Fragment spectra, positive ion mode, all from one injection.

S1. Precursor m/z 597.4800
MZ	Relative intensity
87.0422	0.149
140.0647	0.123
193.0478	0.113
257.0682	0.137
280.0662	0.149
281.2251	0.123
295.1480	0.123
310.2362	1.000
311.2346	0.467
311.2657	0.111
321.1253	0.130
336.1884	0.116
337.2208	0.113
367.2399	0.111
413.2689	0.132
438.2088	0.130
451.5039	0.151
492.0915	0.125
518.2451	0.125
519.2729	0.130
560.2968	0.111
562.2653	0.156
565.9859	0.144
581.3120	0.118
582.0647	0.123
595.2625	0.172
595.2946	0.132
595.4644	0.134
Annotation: Composition C32H66N2NaO6+; not identified further. Another ion of the same compound would help confirm this. RT 325 s.

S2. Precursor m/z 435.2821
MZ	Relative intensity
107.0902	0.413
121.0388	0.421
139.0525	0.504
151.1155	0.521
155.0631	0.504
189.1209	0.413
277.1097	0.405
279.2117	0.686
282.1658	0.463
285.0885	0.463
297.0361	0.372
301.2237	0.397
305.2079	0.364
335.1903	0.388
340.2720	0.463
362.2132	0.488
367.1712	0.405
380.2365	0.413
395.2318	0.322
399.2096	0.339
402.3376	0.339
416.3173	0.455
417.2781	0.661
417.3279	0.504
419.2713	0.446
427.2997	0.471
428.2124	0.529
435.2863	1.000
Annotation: Best ion formula, uncertain: C24H39N2O5+. This scan alone may not settle the call. Some main peaks are unassigned, so the spectrum may be mixed. RT 328 s.

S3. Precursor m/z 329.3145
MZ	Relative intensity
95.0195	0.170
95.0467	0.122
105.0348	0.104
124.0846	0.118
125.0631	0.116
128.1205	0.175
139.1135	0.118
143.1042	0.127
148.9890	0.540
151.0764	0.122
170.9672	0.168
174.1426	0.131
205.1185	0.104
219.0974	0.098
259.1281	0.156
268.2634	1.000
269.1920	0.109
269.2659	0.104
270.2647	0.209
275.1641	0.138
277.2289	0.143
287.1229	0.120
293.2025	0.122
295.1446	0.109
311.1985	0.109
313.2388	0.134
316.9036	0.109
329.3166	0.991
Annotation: Best ion formula, uncertain: C19H41N2O2+. This scan alone may not settle the call. RT 330 s.

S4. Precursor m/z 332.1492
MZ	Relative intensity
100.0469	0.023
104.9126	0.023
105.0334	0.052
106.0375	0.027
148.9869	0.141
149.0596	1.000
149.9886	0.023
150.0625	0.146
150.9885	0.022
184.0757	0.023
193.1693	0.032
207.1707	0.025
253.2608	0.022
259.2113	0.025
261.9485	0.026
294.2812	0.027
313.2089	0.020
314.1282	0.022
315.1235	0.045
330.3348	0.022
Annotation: [M+NH4]+ of C18H18O5, probably Diethylene glycol dibenzoate, O=C(OCCOCCOC(=O)c1ccccc1)c1ccccc1. This scan alone may not settle the call. (p = 0.73). RT 333 s.
Chance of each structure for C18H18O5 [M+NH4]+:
Diethylene glycol dibenzoate, O=C(OCCOCCOC(=O)c1ccccc1)c1ccccc1 (0.73)
none of these (0.27)
Assigned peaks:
315.1235 C18H19O5+ (loss of NH3)
149.0596 C9H9O2+ (*CCOC(=O)c1ccccc1)
105.0334 C7H5O+ benzoyl

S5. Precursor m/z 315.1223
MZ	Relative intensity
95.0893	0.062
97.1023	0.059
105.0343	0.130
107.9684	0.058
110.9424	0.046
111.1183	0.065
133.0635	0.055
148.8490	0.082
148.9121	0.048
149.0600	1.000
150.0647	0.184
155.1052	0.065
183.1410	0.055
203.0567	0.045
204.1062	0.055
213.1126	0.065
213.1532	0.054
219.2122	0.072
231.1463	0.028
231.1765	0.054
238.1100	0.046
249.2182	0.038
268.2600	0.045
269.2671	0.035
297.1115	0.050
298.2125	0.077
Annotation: Best ion formula, uncertain: C18H19O5+. (p = 0.59). RT 333 s.
Chance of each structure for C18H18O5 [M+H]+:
Diethylene glycol dibenzoate, O=C(OCCOCCOC(=O)c1ccccc1)c1ccccc1 (0.31)
none of these (0.69)
Assigned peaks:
297.1115 C18H17O4+ (loss of H2O)
149.0600 C9H9O2+ (loss of C9H10O3)
133.0635 C9H9O+ (loss of C9H10O4)
105.0343 C7H5O+
97.1023 C7H13+

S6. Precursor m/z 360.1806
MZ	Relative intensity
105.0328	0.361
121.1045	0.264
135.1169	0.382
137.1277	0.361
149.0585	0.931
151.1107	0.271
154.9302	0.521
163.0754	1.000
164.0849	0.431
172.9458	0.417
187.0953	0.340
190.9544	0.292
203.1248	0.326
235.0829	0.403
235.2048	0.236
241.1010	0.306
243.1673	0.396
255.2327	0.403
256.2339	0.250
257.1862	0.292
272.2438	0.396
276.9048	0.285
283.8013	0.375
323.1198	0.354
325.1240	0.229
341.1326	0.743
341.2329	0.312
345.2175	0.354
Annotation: Best ion formula, uncertain: C20H26NO5+. Some main peaks are unassigned, so the spectrum may be mixed. RT 338 s.

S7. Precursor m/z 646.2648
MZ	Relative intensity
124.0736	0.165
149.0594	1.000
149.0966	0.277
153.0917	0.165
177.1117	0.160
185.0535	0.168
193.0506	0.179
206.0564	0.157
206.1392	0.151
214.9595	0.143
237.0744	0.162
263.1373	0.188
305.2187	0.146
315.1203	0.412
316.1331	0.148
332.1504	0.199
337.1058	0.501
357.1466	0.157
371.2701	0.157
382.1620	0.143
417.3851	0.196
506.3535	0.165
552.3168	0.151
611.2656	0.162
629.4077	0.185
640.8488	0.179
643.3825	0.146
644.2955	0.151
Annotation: [2M+NH4]+ of C18H18O5; best candidate, uncertain: Diethylene glycol dibenzoate, O=C(OCCOCCOC(=O)c1ccccc1)c1ccccc1. Another ion of the same compound would help confirm this. (p = 0.61). RT 339 s.
Assigned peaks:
371.2701 C28H35+
357.1466 C24H21O3+
337.1058 C20H17O5+
332.1504 C18H22NO5+
316.1331 C21H18NO2+
315.1203 C18H19O5+
237.0744 C12H13O5+
206.1392 C9H20NO4+
193.0506 C10H9O4+
153.0917 C9H13O2+
149.0966 C10H13O+
149.0594 C9H9O2+

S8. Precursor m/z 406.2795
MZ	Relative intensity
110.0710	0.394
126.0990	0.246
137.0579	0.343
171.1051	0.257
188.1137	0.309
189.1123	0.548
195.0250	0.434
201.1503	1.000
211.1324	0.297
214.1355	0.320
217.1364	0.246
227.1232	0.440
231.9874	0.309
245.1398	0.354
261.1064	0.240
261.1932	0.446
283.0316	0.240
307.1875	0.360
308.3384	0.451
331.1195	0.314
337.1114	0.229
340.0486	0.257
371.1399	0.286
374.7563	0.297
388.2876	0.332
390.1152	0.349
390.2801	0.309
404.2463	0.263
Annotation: Composition C20H40NO7+; not identified further. This scan alone may not settle the call. Some main peaks are unassigned, so the spectrum may be mixed. RT 339 s.

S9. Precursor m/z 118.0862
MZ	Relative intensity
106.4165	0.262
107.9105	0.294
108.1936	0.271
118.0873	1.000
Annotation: Composition C5H12NO2+; not identified further. This scan alone may not settle the call. RT 340 s.

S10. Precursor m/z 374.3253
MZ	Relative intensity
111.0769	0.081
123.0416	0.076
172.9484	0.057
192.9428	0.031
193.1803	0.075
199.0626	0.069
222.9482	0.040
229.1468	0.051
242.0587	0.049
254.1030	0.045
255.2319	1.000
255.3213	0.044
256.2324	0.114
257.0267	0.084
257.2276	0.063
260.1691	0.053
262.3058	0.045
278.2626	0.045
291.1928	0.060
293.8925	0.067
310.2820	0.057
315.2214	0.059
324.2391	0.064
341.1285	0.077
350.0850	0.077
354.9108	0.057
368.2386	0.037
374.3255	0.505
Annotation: Best ion formula, uncertain: C21H44NO4+. This scan alone may not settle the call. (p = 0.88). RT 340 s.
Assigned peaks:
374.3255 precursor
257.2276 C19H29+ (loss of C2H15NO4)
255.2319 C16H31O2+ (loss of C5H13NO2)

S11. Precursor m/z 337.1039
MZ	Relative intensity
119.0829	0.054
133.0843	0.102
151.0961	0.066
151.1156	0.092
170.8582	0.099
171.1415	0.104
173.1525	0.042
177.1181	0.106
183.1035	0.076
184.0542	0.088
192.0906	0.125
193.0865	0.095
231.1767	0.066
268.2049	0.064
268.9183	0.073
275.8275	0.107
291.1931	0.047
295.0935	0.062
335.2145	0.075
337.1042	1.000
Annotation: Best ion formula, uncertain: C18H18NaO5+. Another ion of the same compound would help confirm this. RT 342 s.

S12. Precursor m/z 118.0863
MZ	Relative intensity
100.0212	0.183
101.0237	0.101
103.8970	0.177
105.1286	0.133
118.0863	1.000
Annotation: Best ion formula, uncertain: C5H12NO2+. RT 343 s.

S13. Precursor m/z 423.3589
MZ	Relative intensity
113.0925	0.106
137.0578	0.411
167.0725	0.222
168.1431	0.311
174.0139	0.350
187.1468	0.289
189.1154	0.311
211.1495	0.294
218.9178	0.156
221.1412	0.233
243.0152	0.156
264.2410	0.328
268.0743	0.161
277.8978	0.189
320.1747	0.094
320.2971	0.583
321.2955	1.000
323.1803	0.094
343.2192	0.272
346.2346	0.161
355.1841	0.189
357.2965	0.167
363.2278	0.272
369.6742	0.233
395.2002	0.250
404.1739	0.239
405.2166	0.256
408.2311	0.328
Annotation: Best ion formula, uncertain: C25H47N2O3+. This scan alone may not settle the call. Some main peaks are unassigned, so the spectrum may be mixed. RT 348 s.

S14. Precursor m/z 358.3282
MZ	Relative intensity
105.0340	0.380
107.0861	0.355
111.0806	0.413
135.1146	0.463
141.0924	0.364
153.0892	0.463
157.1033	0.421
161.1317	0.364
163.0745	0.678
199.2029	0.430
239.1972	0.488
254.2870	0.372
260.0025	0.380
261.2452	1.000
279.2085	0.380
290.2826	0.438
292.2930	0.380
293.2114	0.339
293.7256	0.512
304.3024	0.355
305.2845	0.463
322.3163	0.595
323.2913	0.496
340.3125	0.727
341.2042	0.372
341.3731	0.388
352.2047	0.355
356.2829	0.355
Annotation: Best ion formula, uncertain: C21H44NO3+. This scan alone may not settle the call. Some main peaks are unassigned, so the spectrum may be mixed. RT 350 s.

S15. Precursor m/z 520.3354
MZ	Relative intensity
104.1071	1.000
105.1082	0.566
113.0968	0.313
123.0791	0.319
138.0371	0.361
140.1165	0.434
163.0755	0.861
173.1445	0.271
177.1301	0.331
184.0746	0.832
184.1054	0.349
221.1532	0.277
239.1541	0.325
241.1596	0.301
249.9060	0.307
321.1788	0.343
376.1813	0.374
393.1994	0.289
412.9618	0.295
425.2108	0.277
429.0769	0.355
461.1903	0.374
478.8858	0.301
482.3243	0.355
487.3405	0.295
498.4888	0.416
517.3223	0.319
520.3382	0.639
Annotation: Composition C26H51NO7P+; not identified further. This scan alone may not settle the call. RT 350 s.

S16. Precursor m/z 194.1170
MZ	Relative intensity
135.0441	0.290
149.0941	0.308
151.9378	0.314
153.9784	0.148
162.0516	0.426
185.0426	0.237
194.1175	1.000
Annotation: Best ion formula, uncertain: C11H16NO2+. This scan alone may not settle the call. RT 350 s.

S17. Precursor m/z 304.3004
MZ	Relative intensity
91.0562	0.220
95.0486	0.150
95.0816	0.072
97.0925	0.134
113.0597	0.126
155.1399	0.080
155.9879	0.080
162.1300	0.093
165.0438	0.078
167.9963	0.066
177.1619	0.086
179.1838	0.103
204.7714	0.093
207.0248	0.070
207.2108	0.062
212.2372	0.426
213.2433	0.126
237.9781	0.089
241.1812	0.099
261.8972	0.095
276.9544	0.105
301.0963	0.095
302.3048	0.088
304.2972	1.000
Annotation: Composition C21H38N+; not identified further. RT 352 s.

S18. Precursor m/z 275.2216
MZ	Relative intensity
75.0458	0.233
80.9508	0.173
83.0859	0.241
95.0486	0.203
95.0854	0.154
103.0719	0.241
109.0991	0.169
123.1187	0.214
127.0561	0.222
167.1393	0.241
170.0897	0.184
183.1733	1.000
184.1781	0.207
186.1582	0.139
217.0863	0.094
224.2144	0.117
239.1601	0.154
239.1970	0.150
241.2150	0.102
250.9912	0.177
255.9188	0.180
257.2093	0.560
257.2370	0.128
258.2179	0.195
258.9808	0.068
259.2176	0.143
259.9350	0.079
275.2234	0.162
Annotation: Tentatively the lipid MG 12:0 (C15H30O4, [M+H]+). RT 354 s.

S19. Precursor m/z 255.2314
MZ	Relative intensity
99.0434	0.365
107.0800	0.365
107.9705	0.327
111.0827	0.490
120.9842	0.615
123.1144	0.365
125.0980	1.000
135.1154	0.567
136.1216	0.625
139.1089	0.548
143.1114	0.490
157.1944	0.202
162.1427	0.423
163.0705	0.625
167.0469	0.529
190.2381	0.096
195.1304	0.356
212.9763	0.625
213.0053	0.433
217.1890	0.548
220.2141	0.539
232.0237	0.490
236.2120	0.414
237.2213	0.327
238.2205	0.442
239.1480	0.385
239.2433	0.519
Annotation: Best ion formula, uncertain: C16H31O2+. Some main peaks are unassigned, so the spectrum may be mixed. RT 357 s.

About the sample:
Species: Homo sapiens
Acquired on: maXis
Clinical group: healthy
Time: week 9
Material: skin swab, Arm
Method: C18 positive ESI, maXis Q-TOF
Treatment: personal products resumed
Title: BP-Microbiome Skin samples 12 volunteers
